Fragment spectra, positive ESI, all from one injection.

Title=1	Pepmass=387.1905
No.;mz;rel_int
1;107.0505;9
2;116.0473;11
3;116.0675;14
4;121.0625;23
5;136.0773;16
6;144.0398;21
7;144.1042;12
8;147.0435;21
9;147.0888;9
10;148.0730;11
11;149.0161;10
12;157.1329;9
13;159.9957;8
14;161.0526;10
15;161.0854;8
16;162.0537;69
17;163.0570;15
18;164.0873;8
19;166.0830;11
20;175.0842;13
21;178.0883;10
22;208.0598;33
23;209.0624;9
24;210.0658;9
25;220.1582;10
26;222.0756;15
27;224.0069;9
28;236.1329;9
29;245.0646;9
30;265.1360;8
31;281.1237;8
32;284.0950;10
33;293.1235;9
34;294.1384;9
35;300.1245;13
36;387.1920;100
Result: No annotation. Elutes at 129 s.

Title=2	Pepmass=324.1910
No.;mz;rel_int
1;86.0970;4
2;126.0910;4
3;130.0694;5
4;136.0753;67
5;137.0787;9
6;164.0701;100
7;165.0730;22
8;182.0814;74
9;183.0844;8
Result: Best ion formula, uncertain: C16H26N3O4+. Elutes at 131 s.
Peaks: m/z 86.0970 C5H12N+; m/z 126.0910 C7H12NO+; m/z 136.0753 C8H10NO+; m/z 164.0701 C9H10NO2+; m/z 182.0814 C9H12NO3+

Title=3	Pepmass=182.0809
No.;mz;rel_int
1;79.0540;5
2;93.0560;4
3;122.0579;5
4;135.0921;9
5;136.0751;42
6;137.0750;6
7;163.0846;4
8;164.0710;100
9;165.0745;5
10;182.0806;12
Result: Best ion formula, uncertain: C9H12NO3+. The call may need more than this one scan. Elutes at 131 s.
Peaks: m/z 79.0540 C6H7+; m/z 136.0751 C8H10NO+ loss of CH2O2; m/z 164.0710 C9H10NO2+ loss of H2O; m/z 182.0806 C9H12NO3+ precursor

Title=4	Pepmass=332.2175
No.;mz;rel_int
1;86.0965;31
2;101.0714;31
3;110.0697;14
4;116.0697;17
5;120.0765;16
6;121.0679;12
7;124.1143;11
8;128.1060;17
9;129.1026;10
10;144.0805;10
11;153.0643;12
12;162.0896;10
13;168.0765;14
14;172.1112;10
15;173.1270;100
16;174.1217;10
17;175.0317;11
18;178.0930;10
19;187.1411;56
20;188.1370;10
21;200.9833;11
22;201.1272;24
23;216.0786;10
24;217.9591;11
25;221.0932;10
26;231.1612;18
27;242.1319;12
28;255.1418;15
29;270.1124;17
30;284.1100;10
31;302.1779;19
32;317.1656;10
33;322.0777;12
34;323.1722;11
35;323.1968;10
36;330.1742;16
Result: The ion is C15H30N3O5+. A better scan would help confirm this. Elutes at 131 s.

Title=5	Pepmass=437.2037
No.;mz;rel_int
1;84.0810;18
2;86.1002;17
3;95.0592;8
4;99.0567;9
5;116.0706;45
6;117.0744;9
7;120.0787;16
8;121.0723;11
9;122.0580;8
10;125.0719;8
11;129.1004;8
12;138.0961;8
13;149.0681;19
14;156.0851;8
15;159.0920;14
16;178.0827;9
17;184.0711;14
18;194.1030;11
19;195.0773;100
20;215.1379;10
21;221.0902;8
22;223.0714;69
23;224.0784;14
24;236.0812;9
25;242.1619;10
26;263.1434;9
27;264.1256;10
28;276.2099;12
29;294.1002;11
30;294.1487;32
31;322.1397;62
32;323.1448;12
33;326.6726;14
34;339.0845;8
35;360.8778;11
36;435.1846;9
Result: Small ions: 159.0920 C10H11N2+, 116.0706 C5H10NO2+, 84.0810 C5H10N+. Often a marker: 84.0810 (lysine or pipecolate immonium); isomers are possible. Elutes at 134 s.

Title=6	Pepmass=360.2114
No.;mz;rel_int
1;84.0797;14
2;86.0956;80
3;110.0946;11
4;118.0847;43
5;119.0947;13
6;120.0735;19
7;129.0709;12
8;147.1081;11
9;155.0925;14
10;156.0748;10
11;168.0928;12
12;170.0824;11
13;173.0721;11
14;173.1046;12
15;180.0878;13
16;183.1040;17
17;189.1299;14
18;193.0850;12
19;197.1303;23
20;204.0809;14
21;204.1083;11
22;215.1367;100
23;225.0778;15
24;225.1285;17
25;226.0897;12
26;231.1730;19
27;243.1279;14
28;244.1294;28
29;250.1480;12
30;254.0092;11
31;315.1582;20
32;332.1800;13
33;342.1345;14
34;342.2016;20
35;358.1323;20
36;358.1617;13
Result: Best ion formula, uncertain: C16H30N3O6+. A better scan would help confirm this. Elutes at 134 s.

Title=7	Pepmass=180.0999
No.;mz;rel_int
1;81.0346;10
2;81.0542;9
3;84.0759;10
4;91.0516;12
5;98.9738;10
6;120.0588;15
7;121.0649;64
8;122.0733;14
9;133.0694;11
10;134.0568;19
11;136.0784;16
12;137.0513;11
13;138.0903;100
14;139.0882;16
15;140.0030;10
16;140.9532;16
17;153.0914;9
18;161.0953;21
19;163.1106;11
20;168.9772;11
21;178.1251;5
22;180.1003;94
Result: Best ion formula, uncertain: C8H15NNaO2+. Another ion of the same compound would help confirm this. Elutes at 127 s.

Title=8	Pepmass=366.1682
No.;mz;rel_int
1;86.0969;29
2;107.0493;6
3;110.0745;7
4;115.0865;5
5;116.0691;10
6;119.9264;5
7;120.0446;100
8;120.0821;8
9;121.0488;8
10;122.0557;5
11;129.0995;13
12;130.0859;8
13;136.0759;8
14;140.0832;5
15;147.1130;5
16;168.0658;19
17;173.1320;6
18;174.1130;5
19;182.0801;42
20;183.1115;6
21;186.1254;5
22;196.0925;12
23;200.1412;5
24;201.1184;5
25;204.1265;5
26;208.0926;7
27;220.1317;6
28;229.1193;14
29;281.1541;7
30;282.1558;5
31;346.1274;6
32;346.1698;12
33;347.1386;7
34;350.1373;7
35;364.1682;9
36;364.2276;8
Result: Small ions: 174.1130 C8H16NO3+, 173.1320 C13H17+, 168.0658 C8H10NO3+, 147.1130 C6H15N2O2+, 136.0759 C8H10NO+, 130.0859 C6H12NO2+, 107.0493 C7H7O+, 86.0969 C5H12N+. Often a marker: 86.0969 (leucine or isoleucine immonium); isomers are possible. Elutes at 136 s.
